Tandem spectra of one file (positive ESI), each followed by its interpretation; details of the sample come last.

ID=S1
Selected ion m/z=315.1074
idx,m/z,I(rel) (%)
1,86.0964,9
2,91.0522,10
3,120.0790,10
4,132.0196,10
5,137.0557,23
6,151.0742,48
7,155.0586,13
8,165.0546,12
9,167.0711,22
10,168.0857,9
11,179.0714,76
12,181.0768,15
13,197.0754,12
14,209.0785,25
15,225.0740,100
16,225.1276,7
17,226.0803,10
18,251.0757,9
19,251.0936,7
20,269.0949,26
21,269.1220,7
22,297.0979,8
Tentative composition C14H19O8+. Eluted at 10.3 min.

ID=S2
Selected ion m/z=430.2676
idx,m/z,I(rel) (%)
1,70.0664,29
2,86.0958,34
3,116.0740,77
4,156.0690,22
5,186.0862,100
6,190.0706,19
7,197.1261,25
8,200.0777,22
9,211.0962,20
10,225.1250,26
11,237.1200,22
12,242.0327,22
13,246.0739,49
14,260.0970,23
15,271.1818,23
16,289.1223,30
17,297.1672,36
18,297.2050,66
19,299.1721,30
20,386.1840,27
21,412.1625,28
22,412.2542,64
Fragments with one fitting formula: 86.0958 C5H12N+, 70.0664 C4H8N+. Commonly read as 86.0958 (leucine or isoleucine immonium), 70.0664 (proline immonium), though other structures fit. No formula scored well. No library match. Eluted at 10.3 min.

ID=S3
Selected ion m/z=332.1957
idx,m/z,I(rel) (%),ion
1,86.0983,3,
2,122.0605,3,C7H8NO+
3,131.0648,5,
4,137.0530,3,
5,145.0738,11,
6,146.0841,14,
7,153.0635,2,
8,167.0758,3,
9,173.1066,36,C11H13N2+ (loss of C7H13NO3)
10,174.1184,2,
11,179.0760,4,
12,201.1085,3,
13,217.1357,3,
14,218.1191,4,C13H16NO2+ (loss of C5H10N2O)
15,219.1039,5,
16,225.0832,5,
17,242.1101,3,
18,286.1920,35,C17H24N3O+ (loss of CH2O2)
19,314.1404,4,
20,314.1600,2,
21,315.1445,3,
22,332.1974,100,C18H26N3O3+ (precursor)
Likely formula C18H25N3O3 ([M+H]+, ion C18H26N3O3+). Likely class: Carboxylic acids and derivatives. Eluted at 10.3 min.
Possible structures for C18H25N3O3 [M+H]+ (probability): CCCc1nc2c(C)cc(C(=O)NC(C(=O)O)C(C)CC)cc2[nH]1 (in silico), p=0.11; CCCc1nc2c(C)cc(C(=O)NC(CC(C)C)C(=O)O)cc2[nH]1 (in silico), p=0.08; other, p=0.81

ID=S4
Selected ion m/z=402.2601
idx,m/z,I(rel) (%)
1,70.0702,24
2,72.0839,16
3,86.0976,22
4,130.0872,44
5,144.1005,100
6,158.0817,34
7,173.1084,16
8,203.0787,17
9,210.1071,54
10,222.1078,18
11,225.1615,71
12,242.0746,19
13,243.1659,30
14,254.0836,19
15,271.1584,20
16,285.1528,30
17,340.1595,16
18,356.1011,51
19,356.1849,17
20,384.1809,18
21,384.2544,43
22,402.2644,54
Fragments with one fitting formula: 130.0872 C6H12NO2+, 86.0976 C5H12N+. Commonly read as 86.0976 (leucine or isoleucine immonium), though other structures fit. No formula scored well. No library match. Eluted at 10.3 min.

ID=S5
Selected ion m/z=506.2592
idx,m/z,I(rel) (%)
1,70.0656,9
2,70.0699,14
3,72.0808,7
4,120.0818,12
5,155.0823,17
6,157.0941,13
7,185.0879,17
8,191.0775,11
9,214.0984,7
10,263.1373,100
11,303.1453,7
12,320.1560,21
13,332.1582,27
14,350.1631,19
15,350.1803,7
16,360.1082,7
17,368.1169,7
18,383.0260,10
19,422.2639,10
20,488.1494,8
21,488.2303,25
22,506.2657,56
Fragments with one fitting formula: 120.0818 C8H10N+, 72.0808 C4H10N+, 70.0656 C4H8N+. No formula scored well. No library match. Eluted at 10.3 min.

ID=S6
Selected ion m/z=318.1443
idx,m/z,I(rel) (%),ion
1,128.0500,58,C9H6N+ (loss of C7H14N2O4)
2,129.0578,8,
3,130.0661,12,C9H8N+ (loss of C7H12N2O4)
4,132.0439,20,C8H6NO+ (loss of C8H14N2O3)
5,143.0638,6,
6,145.0752,38,C9H9N2+ (loss of C7H11NO4)
7,146.0601,100,C9H8NO+ (loss of C7H12N2O3)
8,154.0622,7,C6H8N3O2+ (loss of C10H12O2)
9,156.0452,21,C10H6NO+ (loss of C6H14N2O3)
10,158.0630,8,
11,173.0703,29,C10H9N2O+ (loss of C6H11NO3)
12,184.0400,6,C11H6NO2+ (loss of C5H14N2O2)
13,199.1239,11,C13H15N2+ (loss of C3H5NO4)
14,200.0592,5,
15,226.1329,7,C14H16N3+ (loss of C2H4O4)
16,227.1217,12,
17,254.1230,19,
18,255.1076,24,
19,272.1382,17,C15H18N3O2+ (loss of CH2O2)
20,300.1252,11,
21,300.1433,16,
22,318.1429,6,C16H20N3O4+ (precursor)
Likely formula C16H19N3O4 ([M+H]+, ion C16H20N3O4+). Eluted at 10.3 min.

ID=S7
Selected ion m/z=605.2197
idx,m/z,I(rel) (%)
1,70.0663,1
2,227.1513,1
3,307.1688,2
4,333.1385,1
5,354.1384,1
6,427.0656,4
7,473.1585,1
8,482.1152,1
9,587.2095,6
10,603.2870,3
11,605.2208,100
Precursor loses H2O to 587.2095. Fragments with one fitting formula: 70.0663 C4H8N+. Commonly read as 70.0663 (proline immonium), though other structures fit. No formula scored well. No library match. Eluted at 10.3 min.

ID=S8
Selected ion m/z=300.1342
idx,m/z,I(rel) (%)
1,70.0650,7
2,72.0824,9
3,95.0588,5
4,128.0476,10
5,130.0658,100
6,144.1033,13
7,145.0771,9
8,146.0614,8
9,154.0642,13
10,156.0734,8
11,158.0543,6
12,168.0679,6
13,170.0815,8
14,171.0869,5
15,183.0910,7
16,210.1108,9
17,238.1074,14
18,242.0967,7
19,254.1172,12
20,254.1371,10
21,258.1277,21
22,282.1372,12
Fragments with one fitting formula: 144.1033 C7H14NO2+, 130.0658 C9H8N+, 70.0650 C4H8N+. Commonly read as 130.0658 (indole methylene), though other structures fit. No formula scored well. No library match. Eluted at 10.3 min.

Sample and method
Source given for the study: vinegar
Mass spectrometer: Agilent 5977B,  TripleTOF5600
Material: commercial vinegar
Title: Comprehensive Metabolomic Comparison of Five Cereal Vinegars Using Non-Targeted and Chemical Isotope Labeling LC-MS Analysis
Tags: GC-MS, LC-MS
Accession: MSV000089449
